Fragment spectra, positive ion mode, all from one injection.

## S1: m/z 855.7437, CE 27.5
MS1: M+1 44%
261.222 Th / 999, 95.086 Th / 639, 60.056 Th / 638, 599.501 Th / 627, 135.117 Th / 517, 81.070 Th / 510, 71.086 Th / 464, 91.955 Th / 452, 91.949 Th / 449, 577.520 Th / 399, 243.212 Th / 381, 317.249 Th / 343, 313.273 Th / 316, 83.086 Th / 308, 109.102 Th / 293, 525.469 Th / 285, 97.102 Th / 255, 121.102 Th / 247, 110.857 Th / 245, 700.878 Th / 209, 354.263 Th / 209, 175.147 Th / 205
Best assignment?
Likely formula C55H98O6 ([M+H]+, ion C55H99O6+). A better scan would help confirm this. Observed at 1101 s.
Assigned peaks: 71.086 C5H11+ | 81.070 C6H9+ | 83.086 C6H11+ | 95.086 C7H11+ | 97.102 C7H13+ | 109.102 C8H13+ | 121.102 C9H13+ | 135.117 C10H15+ | 175.147 C13H19+ | 243.212 C18H27+ | 261.222 C18H29O+ | 313.273 C19H37O3+ | 317.249 C21H33O2+ | 525.469 C36H61O2+ | 577.520 C37H69O4+ | 599.501 C39H67O4+

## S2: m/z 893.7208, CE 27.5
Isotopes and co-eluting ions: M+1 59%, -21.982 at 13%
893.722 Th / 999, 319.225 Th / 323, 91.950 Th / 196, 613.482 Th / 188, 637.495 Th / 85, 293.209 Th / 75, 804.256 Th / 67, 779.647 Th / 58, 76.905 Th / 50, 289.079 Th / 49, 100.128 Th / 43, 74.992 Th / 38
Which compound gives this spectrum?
Composition C55H98NaO7+; not identified further. A better scan would help confirm this. Observed at 1100 s.

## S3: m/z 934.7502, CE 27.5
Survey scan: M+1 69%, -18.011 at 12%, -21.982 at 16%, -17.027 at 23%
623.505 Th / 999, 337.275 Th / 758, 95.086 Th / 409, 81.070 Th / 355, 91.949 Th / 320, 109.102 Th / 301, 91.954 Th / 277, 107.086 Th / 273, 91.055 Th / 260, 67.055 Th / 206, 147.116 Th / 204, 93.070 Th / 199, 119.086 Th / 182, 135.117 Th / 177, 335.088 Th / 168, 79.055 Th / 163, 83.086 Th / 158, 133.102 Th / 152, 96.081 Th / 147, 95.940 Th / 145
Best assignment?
Tentative composition C57H101NNaO7+. Another ion of the same compound would help confirm this. Observed at 1100 s.
Assigned peaks: 67.055 C5H7+ | 79.055 C6H7+ | 81.070 C6H9+ | 83.086 C6H11+ | 91.055 C7H7+ | 93.070 C7H9+ | 95.086 C7H11+ | 96.081 C6H10N+ | 107.086 C8H11+ | 109.102 C8H13+ | 119.086 C9H11+ | 133.102 C10H13+ | 135.117 C10H15+ | 147.116 C11H15+

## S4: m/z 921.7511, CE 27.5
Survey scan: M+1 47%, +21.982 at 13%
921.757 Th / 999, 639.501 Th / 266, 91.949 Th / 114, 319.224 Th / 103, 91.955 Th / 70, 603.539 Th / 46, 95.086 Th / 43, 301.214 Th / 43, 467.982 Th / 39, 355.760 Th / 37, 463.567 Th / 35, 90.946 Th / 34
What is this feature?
Tentative composition C57H102NaO7+. Observed at 1100 s.
Assigned peaks: 95.086 C7H11+ | 301.214 C18H30NaO2+ | 319.224 C18H32NaO3+ | 603.539 C39H71O4+ | 921.757 precursor

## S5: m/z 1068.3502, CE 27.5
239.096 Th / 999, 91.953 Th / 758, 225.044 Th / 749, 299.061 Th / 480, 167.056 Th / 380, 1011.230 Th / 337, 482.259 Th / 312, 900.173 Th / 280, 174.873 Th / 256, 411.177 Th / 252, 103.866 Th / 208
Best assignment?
Reads as siloxane background ion. Observed at 1101 s.

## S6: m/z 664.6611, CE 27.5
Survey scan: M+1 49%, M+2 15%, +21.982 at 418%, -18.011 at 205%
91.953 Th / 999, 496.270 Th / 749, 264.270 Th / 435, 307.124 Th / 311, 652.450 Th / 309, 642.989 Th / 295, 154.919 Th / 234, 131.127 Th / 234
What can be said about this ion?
Tentative composition C43H86NO3+. Some main peaks are unassigned, so the spectrum may be mixed. Observed at 1098 s.

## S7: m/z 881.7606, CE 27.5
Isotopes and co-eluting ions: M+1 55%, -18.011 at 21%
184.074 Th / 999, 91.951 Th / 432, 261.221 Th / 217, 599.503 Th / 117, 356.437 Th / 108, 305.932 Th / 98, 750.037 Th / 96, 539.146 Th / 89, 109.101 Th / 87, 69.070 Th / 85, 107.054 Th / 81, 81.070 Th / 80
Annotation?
Fragments with one fitting formula: 109.101 C8H13+, 81.070 C6H9+, 69.070 C5H9+. Observed at 1096 s.

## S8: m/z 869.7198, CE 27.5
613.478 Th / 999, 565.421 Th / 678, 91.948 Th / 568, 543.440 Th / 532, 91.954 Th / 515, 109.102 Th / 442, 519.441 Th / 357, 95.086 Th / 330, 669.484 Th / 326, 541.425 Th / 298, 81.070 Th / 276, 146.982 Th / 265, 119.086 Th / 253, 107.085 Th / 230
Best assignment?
Tentative composition C53H98NaO7+. The spectrum may be mixed. Observed at 1100 s.
Assigned peaks: 81.070 C6H9+ | 95.086 C7H11+ | 107.085 C8H11+ | 109.102 C8H13+ | 119.086 C9H11+ | 541.425 C33H58NaO4+ | 613.478 C37H66NaO5+

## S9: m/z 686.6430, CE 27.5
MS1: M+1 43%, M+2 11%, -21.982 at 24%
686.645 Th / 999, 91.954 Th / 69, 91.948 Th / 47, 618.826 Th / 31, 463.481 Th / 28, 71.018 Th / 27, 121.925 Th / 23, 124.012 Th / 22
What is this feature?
Tentative composition C43H85NNaO3+. Another ion of the same compound would help confirm this. Observed at 1098 s.

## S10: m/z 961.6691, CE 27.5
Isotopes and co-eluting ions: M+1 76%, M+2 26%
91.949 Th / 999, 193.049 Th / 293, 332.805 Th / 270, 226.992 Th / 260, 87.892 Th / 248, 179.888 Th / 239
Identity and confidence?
Tentative composition C61H94KO6+. Another ion of the same compound would help confirm this. Some main peaks are unassigned, so the spectrum may be mixed. Observed at 1096 s.

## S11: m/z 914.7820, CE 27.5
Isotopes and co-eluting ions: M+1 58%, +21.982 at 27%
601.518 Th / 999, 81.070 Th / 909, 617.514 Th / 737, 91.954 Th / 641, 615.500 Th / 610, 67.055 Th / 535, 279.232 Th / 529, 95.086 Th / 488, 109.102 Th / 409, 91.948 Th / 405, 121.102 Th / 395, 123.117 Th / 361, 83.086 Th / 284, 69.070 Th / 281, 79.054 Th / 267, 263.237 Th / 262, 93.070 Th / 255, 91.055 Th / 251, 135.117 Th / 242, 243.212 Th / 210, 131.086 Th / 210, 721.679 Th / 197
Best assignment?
Likely formula C57H100O7 ([M+NH4]+, ion C57H104NO7+). A better scan would help confirm this. Observed at 1100 s.
Assigned peaks: 67.055 C5H7+ | 69.070 C5H9+ | 79.054 C6H7+ | 81.070 C6H9+ | 83.086 C6H11+ | 91.055 C7H7+ | 93.070 C7H9+ | 95.086 C7H11+ | 109.102 C8H13+ | 121.102 C9H13+ | 123.117 C9H15+ | 131.086 C10H11+ | 135.117 C10H15+ | 243.212 C18H27+ | 263.237 C18H31O+ | 279.232 C18H31O2+ | 601.518 C39H69O4+ | 615.500 C39H67O5+ | 617.514 C39H69O5+

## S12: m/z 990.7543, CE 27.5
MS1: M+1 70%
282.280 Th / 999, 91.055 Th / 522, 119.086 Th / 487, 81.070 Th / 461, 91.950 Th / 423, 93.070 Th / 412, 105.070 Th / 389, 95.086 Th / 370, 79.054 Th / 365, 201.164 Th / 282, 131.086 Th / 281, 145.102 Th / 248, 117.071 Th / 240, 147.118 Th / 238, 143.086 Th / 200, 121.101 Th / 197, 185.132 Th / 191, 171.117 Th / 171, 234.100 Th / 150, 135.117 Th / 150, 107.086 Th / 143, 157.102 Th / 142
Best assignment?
Tentative composition C65H100NO6+. Observed at 1098 s.
Assigned peaks: 79.054 C6H7+ | 81.070 C6H9+ | 91.055 C7H7+ | 93.070 C7H9+ | 95.086 C7H11+ | 105.070 C8H9+ | 107.086 C8H11+ | 117.071 C9H9+ | 119.086 C9H11+ | 121.101 C9H13+ | 131.086 C10H11+ | 135.117 C10H15+ | 143.086 C11H11+ | 145.102 C11H13+ | 147.118 C11H15+ | 157.102 C12H13+ | 171.117 C13H15+ | 185.132 C14H17+ | 201.164 C15H21+ | 234.100 C9H16NO6+ | 282.280 C18H36NO+

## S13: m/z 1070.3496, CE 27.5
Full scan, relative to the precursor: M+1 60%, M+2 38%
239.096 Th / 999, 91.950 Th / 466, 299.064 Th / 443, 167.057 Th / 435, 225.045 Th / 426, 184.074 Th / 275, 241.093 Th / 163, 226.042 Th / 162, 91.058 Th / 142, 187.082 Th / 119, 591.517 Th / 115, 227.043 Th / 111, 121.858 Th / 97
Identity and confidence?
Reads as siloxane background ion. Observed at 1098 s.

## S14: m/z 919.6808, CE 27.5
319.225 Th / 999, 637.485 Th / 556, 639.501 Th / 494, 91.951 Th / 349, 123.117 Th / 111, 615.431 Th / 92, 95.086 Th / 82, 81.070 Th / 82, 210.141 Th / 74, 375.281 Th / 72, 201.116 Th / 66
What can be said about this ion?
Tentative composition C59H92NaO6+. The spectrum may be mixed. Observed at 1096 s.
Assigned peaks: 81.070 C6H9+ | 95.086 C7H11+ | 123.117 C9H15+ | 319.225 C18H32NaO3+

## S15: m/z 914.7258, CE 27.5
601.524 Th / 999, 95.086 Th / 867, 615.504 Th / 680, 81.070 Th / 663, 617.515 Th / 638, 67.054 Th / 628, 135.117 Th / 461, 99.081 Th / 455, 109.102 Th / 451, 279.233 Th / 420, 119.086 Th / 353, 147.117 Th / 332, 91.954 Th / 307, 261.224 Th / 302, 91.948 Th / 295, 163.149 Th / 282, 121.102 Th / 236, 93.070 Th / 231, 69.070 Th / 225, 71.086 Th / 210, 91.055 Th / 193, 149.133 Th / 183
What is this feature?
Composition C59H96NO6+; not identified further. Likely class: Glycerolipids. A better scan would help confirm this. The spectrum may be mixed. Observed at 1098 s.
Assigned peaks: 67.054 C5H7+ | 69.070 C5H9+ | 71.086 C5H11+ | 81.070 C6H9+ | 91.055 C7H7+ | 93.070 C7H9+ | 95.086 C7H11+ | 99.081 C6H11O+ | 109.102 C8H13+ | 119.086 C9H11+ | 121.102 C9H13+ | 135.117 C10H15+ | 147.117 C11H15+ | 149.133 C11H17+ | 163.149 C12H19+ | 261.224 C18H29O+ | 279.233 C18H31O2+ | 617.515 C39H69O5+

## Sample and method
MS platform: Thermo Q Exactive Orbitrap
Run type: pooled QC
This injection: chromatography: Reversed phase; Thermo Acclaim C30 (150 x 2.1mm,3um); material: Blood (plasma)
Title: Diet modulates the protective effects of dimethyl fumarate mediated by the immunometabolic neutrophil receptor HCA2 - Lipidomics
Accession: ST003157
